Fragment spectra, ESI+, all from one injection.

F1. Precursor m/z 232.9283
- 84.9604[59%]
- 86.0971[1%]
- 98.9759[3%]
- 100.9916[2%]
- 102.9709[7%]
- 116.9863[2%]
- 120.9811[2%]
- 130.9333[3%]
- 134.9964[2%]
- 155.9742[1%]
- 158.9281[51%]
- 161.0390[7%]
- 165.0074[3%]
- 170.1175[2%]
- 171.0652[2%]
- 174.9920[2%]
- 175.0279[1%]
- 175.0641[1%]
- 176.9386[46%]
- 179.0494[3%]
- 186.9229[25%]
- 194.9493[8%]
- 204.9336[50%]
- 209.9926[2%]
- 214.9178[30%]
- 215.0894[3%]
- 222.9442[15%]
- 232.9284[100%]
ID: Likely inorganic or metal-containing ion. (p = 0.80). Eluted at 17 s.

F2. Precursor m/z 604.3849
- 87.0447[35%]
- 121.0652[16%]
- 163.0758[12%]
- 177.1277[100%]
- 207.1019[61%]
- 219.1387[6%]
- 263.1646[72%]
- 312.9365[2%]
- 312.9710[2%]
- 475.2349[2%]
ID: Likely Cc1cc(CCC(=O)OCCOCCOCCOC(=O)CCc2cc(C)c(O)c(C(C)(C)C)c2)cc(C(C)(C)C)c1O (C34H50O8, [M+NH4]+). (p = 0.85). Eluted at 250 s.
Fragment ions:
263.1646 = C16H23O3+ from *CCOC(=O)CCc1cc(C)c(O)c(C(C)(C)C)c1
219.1387 = C14H19O2+ from *C(=O)CCc1cc(C)c(O)c(C(C)(C)C)c1
207.1019 = C12H15O3+
177.1277 = C12H17O+ from *Cc1cc(C)c(O)c(C(C)(C)C)c1
163.0758 = C10H11O2+
121.0652 = C8H9O+
87.0447 = C4H7O2+
Candidates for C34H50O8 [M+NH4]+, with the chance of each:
Cc1cc(CCC(=O)OCCOCCOCCOC(=O)CCc2cc(C)c(O)c(C(C)(C)C)c2)cc(C(C)(C)C)c1O 85%
none of these 15%

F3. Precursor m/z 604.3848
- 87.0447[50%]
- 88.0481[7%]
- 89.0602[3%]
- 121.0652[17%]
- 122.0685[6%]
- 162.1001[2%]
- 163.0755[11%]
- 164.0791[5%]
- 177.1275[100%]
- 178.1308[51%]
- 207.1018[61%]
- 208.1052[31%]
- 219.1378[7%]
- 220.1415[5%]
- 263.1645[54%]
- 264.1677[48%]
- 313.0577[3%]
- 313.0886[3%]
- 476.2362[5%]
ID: Likely Cc1cc(CCC(=O)OCCOCCOCCOC(=O)CCc2cc(C)c(O)c(C(C)(C)C)c2)cc(C(C)(C)C)c1O (C34H50O8, [M+NH4]+). (p = 0.85). Eluted at 281 s.
Fragment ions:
263.1645 = C16H23O3+ from *CCOC(=O)CCc1cc(C)c(O)c(C(C)(C)C)c1
219.1378 = C14H19O2+ from *C(=O)CCc1cc(C)c(O)c(C(C)(C)C)c1
207.1018 = C12H15O3+
177.1275 = C12H17O+ from *Cc1cc(C)c(O)c(C(C)(C)C)c1
163.0755 = C10H11O2+
121.0652 = C8H9O+
87.0447 = C4H7O2+
Candidates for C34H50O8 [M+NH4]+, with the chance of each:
Cc1cc(CCC(=O)OCCOCCOCCOC(=O)CCc2cc(C)c(O)c(C(C)(C)C)c2)cc(C(C)(C)C)c1O 85%
none of these 15%

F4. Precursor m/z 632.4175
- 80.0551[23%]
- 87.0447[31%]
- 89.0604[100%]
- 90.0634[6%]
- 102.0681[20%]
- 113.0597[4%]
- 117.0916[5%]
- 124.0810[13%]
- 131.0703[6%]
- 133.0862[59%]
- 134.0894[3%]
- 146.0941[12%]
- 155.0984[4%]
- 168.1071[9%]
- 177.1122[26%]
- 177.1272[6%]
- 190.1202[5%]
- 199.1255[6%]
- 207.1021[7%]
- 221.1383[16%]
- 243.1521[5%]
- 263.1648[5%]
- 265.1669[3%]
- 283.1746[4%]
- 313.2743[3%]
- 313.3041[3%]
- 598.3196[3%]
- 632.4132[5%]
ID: Fragments with one fitting formula: 89.0604 C4H9O2+, 87.0447 C4H7O2+. Often a marker: 89.0604 (polyethylene glycol unit); isomers are possible. No confident formula. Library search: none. Eluted at 338 s.

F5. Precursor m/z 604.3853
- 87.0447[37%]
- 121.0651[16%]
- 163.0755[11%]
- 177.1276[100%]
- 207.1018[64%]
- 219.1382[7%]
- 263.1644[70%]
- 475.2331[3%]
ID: Likely Cc1cc(CCC(=O)OCCOCCOCCOC(=O)CCc2cc(C)c(O)c(C(C)(C)C)c2)cc(C(C)(C)C)c1O (C34H50O8, [M+NH4]+). Likely class: Benzene and substituted derivatives. (p = 0.85). Eluted at 352 s.
Fragment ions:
263.1644 = C16H23O3+ from *CCOC(=O)CCc1cc(C)c(O)c(C(C)(C)C)c1
219.1382 = C14H19O2+ from *C(=O)CCc1cc(C)c(O)c(C(C)(C)C)c1
207.1018 = C12H15O3+
177.1276 = C12H17O+ from *Cc1cc(C)c(O)c(C(C)(C)C)c1
163.0755 = C10H11O2+
121.0651 = C8H9O+
87.0447 = C4H7O2+
Candidates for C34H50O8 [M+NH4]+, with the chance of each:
Cc1cc(CCC(=O)OCCOCCOCCOC(=O)CCc2cc(C)c(O)c(C(C)(C)C)c2)cc(C(C)(C)C)c1O 85%
none of these 15%

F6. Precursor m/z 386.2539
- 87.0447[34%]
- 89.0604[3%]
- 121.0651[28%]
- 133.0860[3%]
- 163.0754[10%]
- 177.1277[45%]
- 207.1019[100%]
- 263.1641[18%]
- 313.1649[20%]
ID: Likely Cc1cc(CCC(=O)OCCOCCOCCO)cc(C(C)(C)C)c1O (C20H32O6, [M+NH4]+). (p = 0.80). Eluted at 355 s.
Fragment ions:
313.1649 = C16H25O6+ from *c1cc(CCC(=O)OCCOCCOCCO)cc(C)c1O
207.1019 = C12H15O3+
177.1277 = C12H17O+ from *Cc1cc(C)c(O)c(C(C)(C)C)c1
163.0754 = C10H11O2+
121.0651 = C8H9O+
87.0447 = C4H7O2+
Candidates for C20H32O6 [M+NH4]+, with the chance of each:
Cc1cc(CCC(=O)OCCOCCOCCO)cc(C(C)(C)C)c1O 80%
none of these 20%

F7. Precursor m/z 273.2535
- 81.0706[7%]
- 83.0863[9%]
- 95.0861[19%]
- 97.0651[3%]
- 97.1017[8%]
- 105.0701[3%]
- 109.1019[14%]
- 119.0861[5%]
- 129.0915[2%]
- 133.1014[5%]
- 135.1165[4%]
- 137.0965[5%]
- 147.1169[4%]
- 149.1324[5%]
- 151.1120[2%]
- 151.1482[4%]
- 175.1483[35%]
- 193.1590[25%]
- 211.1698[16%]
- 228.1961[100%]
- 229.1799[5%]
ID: Losses from the precursor: C2H7N to 228.1961. Fragments with one fitting formula: 97.1017 C7H13+, 83.0863 C6H11+. Tentative formulas, best first: C15H33N2O2+ (65% of fragment height). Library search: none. Eluted at 357 s.

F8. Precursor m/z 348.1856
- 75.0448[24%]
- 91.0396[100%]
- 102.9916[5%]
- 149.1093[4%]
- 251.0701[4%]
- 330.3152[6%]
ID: Fragments with one fitting formula: 91.0396 C3H7O3+, 75.0448 C3H7O2+. No confident formula. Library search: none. Eluted at 389 s.

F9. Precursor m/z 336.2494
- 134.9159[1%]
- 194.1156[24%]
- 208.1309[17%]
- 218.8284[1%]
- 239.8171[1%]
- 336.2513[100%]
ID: Ion formula probably C18H35NNaO3+. Another ion of the same compound would help confirm this. (p = 0.86). Eluted at 396 s.
Fragment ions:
336.2513 = C18H35NNaO3+ precursor
208.1309 = C10H19NNaO2+
194.1156 = C9H17NNaO2+

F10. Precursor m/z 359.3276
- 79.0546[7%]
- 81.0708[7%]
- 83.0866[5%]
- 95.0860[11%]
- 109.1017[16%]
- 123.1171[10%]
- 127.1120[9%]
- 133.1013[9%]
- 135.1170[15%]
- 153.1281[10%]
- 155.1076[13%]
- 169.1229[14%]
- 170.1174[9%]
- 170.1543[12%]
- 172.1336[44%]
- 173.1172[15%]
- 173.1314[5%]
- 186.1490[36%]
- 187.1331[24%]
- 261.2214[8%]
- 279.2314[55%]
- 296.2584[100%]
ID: Ion formula probably C20H43N2O3+. The call may need more than this one scan. (p = 0.62). Eluted at 396 s.
Fragment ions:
296.2584 = C18H34NO2+ (loss of C2H9NO)
187.1331 = C10H19O3+
186.1490 = C10H20NO2+
173.1172 = C9H17O3+
172.1336 = C9H18NO2+
170.1543 = C10H20NO+
170.1174 = C9H16NO2+
169.1229 = C10H17O2+
155.1076 = C9H15O2+
153.1281 = C10H17O+
135.1170 = C10H15+
133.1013 = C10H13+
127.1120 = C8H15O+
123.1171 = C9H15+
109.1017 = C8H13+
95.0860 = C7H11+
83.0866 = C6H11+
81.0708 = C6H9+
79.0546 = C6H7+

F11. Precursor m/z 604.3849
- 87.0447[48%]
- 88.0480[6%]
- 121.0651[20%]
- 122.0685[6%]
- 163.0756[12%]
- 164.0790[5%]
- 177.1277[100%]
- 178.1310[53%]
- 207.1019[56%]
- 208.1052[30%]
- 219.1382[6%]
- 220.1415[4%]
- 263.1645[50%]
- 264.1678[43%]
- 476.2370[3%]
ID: Likely Cc1cc(CCC(=O)OCCOCCOCCOC(=O)CCc2cc(C)c(O)c(C(C)(C)C)c2)cc(C(C)(C)C)c1O (C34H50O8, [M+NH4]+). (p = 0.85). Eluted at 401 s.
Fragment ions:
263.1645 = C16H23O3+ from *CCOC(=O)CCc1cc(C)c(O)c(C(C)(C)C)c1
219.1382 = C14H19O2+ from *C(=O)CCc1cc(C)c(O)c(C(C)(C)C)c1
207.1019 = C12H15O3+
177.1277 = C12H17O+ from *Cc1cc(C)c(O)c(C(C)(C)C)c1
163.0756 = C10H11O2+
121.0651 = C8H9O+
87.0447 = C4H7O2+
Candidates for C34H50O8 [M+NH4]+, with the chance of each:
Cc1cc(CCC(=O)OCCOCCOCCOC(=O)CCc2cc(C)c(O)c(C(C)(C)C)c2)cc(C(C)(C)C)c1O 85%
none of these 15%

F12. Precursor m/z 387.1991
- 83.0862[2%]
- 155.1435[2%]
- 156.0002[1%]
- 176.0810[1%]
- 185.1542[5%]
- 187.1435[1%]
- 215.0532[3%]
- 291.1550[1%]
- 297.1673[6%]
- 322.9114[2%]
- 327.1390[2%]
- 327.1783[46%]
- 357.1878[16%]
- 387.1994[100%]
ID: Ion formula probably C17H32NaO8+. (p = 0.70). Eluted at 402 s.
Fragment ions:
387.1994 = C17H32NaO8+ precursor
327.1783 = C15H28NaO6+ (loss of C2H4O2)
297.1673 = C14H26NaO5+ (loss of C3H6O3)
215.0532 = C7H12NaO6+
185.1542 = C11H21O2+
155.1435 = C10H19O+
83.0862 = C6H11+

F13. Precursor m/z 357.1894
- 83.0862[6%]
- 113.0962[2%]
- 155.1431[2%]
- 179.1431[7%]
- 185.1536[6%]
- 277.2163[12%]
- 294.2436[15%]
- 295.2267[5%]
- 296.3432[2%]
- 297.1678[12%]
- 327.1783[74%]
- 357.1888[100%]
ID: Ion formula probably C16H30NaO7+. (p = 0.62). Eluted at 403 s.
Fragment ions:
357.1888 = C16H30NaO7+ precursor
327.1783 = C15H28NaO6+ (loss of CH2O)
297.1678 = C14H26NaO5+ (loss of C2H4O2)
185.1536 = C11H21O2+
179.1431 = C12H19O+
83.0862 = C6H11+

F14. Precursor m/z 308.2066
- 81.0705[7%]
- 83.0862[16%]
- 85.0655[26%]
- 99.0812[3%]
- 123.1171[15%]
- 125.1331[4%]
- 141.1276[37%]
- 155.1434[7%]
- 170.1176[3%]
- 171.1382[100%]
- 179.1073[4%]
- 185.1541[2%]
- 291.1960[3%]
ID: Ion C14H30NO6+, likely [M+NH4]+ of C14H26O6; structure open. (p = 0.90). Eluted at 408 s.
Fragment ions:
179.1073 = C11H15O2+
171.1382 = C10H19O2+
155.1434 = C10H19O+
141.1276 = C9H17O+
125.1331 = C9H17+
123.1171 = C9H15+
85.0655 = C5H9O+
83.0862 = C6H11+
81.0705 = C6H9+

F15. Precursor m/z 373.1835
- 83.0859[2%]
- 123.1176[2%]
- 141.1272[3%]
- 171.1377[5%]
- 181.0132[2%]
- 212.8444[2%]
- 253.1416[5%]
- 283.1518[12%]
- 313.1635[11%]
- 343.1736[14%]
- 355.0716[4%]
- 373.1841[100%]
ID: Ion C16H30NaO8+, likely [M+Na]+ of C16H30O8; structure open. (p = 0.80). Eluted at 414 s.
Fragment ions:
373.1841 = C16H30NaO8+ precursor
343.1736 = C15H28NaO7+ (loss of CH2O)
313.1635 = C14H26NaO6+ (loss of C2H4O2)
283.1518 = C13H24NaO5+ (loss of C3H6O3)
253.1416 = C12H22NaO4+
141.1272 = C9H17O+
123.1176 = C9H15+
83.0859 = C6H11+

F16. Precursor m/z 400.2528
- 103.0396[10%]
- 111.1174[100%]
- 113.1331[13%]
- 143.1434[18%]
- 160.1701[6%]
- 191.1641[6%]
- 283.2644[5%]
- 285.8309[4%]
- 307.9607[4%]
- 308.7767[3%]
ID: Tentative formulas, best first: C21H38NO4S+ (83% of fragment height). If right, neutral C21H37NO4S, [M+H]+. Under C21H38NO4S+: assigned ions: 283.2644 C18H35O2+, 191.1641 C10H23O3+, 160.1701 C9H22NO+, 143.1434 C9H19O+, 113.1331 C8H17+, 111.1174 C8H15+, 103.0396 C4H7O3+. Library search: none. Eluted at 417 s.

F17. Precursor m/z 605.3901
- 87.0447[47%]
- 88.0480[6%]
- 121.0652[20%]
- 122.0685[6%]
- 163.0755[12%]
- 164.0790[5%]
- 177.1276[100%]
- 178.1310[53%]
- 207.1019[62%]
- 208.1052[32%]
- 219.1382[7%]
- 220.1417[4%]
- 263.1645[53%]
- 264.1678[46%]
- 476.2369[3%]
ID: Tentatively Cc1cc(CCC(=O)OCCOCCOCCOC(=O)CCc2cc(C)c(O)c(C(C)(C)C)c2)cc(C(C)(C)C)c1O (C34H50O8, [M+NH4]+). The selected precursor is its M+1 isotope peak. (p = 0.67). Eluted at 417 s.

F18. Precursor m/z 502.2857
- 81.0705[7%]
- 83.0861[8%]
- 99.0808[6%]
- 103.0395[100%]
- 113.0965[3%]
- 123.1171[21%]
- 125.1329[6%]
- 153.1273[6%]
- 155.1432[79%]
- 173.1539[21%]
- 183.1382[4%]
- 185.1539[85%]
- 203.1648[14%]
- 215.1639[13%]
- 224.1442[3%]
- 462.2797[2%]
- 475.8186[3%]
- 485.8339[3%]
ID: Ion C21H44NO12+, likely [M+NH4]+ of C21H40O12; structure open. (p = 0.89). Eluted at 422 s.
Fragment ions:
215.1639 = C12H23O3+
203.1648 = C11H23O3+
185.1539 = C11H21O2+
183.1382 = C11H19O2+
173.1539 = C10H21O2+
155.1432 = C10H19O+
153.1273 = C10H17O+
125.1329 = C9H17+
123.1171 = C9H15+
103.0395 = C4H7O3+
99.0808 = C6H11O+
83.0861 = C6H11+
81.0705 = C6H9+

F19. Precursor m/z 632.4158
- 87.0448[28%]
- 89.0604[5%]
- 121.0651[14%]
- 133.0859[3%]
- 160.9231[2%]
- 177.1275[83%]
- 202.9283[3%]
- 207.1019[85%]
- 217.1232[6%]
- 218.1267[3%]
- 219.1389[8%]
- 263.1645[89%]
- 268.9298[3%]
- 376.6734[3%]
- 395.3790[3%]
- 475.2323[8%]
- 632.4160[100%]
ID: Ion C36H58NO8+, likely [M+NH4]+ of C36H54O8; structure open. (p = 0.74). Eluted at 423 s.
Fragment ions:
632.4160 = C36H58NO8+ precursor
475.2323 = C26H35O8+
263.1645 = C16H23O3+
219.1389 = C14H19O2+
217.1232 = C14H17O2+
207.1019 = C12H15O3+
177.1275 = C12H17O+
121.0651 = C8H9O+
87.0448 = C4H7O2+
Candidates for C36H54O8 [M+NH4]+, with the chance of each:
Cc1cc(CCC(=O)OCCOCCCCOCCOC(=O)CCc2cc(C)c(O)c(C(C)(C)C)c2)cc(C(C)(C)C)c1O (in silico) 16%
none of these 84%

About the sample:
Acquired on: Q Exactive
Run details: run type: blank
Title: 10142020 Fe binding compounds
Keywords: psychotria insularum, leaf extract, iron-binding, flavonol glycosides
